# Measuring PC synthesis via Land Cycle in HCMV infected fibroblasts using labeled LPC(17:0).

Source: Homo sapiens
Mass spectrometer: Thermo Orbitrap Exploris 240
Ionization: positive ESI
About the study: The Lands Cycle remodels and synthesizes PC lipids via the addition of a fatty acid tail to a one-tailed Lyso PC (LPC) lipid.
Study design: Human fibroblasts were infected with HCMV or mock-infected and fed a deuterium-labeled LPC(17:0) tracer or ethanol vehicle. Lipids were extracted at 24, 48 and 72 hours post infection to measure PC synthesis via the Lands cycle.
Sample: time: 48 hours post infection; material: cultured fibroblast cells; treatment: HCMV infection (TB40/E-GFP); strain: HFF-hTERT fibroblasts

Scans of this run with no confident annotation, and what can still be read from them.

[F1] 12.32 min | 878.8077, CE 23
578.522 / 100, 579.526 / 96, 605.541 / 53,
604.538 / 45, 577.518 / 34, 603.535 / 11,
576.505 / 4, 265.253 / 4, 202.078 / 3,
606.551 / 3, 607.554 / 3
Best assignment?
Composition C55H106NO6+; not identified further. The selected precursor is its M+2 isotope peak.

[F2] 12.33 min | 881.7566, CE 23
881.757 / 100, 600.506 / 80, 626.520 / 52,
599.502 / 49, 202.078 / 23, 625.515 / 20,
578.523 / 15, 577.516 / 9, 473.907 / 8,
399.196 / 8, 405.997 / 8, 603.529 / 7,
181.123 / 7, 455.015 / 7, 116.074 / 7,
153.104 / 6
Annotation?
Best ion formula, uncertain: C55H102NaO6+.

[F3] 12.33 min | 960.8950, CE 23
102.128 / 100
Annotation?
Best ion formula, uncertain: C61H118NO6+. A better scan would help confirm this. Estimated probability 0.80.

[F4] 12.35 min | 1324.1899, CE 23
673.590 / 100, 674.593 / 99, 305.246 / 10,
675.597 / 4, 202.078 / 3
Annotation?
Best ion formula, uncertain: C90H156NaO4+. Much of the strong signal is not assigned to this ion.

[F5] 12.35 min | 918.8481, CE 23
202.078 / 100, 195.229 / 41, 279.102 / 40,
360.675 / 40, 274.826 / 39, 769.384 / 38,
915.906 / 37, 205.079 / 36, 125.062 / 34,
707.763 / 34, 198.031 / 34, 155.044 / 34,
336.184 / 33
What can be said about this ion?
Best ion formula, uncertain: C58H112NO6+. Much of the strong signal is not assigned to this ion.

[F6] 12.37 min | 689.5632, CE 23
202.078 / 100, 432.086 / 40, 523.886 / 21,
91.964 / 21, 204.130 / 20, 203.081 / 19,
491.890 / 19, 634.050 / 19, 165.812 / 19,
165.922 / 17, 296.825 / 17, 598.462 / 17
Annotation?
Best ion formula, uncertain: C45H78KO2+. Another ion of the same compound would help confirm this. Much of the strong signal is not assigned to this ion.

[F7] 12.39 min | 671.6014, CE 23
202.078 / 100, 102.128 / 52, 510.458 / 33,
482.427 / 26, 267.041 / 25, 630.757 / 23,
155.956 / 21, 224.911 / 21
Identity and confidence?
Composition C40H80NO6+; not identified further. The selected precursor is its M+1 isotope peak. The spectrum may be mixed.

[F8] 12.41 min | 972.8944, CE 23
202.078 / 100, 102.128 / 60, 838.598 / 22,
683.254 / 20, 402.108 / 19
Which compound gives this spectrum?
Best ion formula, uncertain: C62H118NO6+. Class: Glycerolipids. Estimated probability 0.78.
Assigned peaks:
- 202.078 C16H10+•

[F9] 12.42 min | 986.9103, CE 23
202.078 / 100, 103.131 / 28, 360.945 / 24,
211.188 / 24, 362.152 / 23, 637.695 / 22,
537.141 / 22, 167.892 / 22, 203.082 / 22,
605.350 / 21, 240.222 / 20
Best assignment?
C63H120NO6+; most likely C63H116O6 as [M+NH4]+. No structure assigned. Much of the strong signal is not assigned to this ion.

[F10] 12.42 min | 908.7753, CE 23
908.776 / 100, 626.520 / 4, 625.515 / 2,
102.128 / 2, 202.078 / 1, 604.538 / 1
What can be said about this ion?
Composition C57H104NaO6+; not identified further. The selected precursor is its M+1 isotope peak.

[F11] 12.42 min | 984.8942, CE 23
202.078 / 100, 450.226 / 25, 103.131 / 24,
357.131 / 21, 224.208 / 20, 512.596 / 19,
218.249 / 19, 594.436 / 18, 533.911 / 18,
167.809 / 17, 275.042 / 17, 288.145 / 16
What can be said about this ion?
Best ion formula, uncertain: C63H118NO6+.

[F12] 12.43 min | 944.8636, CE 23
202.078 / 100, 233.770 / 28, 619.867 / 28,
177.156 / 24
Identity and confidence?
Best ion formula, uncertain: C60H114NO6+. Estimated probability 0.80.
Assigned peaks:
- 202.078 C16H10+•

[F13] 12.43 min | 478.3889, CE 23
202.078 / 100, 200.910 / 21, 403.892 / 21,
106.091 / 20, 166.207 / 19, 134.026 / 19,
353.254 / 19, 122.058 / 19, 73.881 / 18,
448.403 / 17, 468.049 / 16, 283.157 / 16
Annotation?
Best ion formula, uncertain: C29H52NO4+. A better scan would help confirm this. Much of the strong signal is not assigned to this ion.

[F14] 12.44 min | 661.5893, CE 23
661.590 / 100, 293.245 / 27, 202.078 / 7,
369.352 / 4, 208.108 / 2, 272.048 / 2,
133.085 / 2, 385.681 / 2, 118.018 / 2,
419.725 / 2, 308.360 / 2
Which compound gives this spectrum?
Likely CCCCCCCCCCCCCCCCC(=O)OC1CCC2(C)C(=CCC3C2CCC2(C)C(C(C)CCCC(C)C)CCC32)C1 or a close isomer (C44H78O2, [M+Na]+). A better scan would help confirm this. Estimated probability 0.78.
Assigned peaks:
- 661.590 C44H78NaO2+ (precursor)
- 369.352 C27H45+
- 293.245 C17H34NaO2+
Chance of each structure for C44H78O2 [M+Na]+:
- CCCCCCCCCCCCCCCCC(=O)OC1CCC2(C)C(=CCC3C2CCC2(C)C(C(C)CCCC(C)C)CCC32)C1, p=0.19
- CCCCCCCCCCCCCCC(C=O)COC1CCC2(C)C(=CCC3C2CCC2(C)C(C(C)CCCC(C)C)CCC32)C1, p=0.03
- not listed, p=0.78

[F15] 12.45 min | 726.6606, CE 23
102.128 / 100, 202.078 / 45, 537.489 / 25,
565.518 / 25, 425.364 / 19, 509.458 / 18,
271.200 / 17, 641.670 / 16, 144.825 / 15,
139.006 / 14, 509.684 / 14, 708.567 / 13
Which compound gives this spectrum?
Composition C44H88NO6+; not identified further.
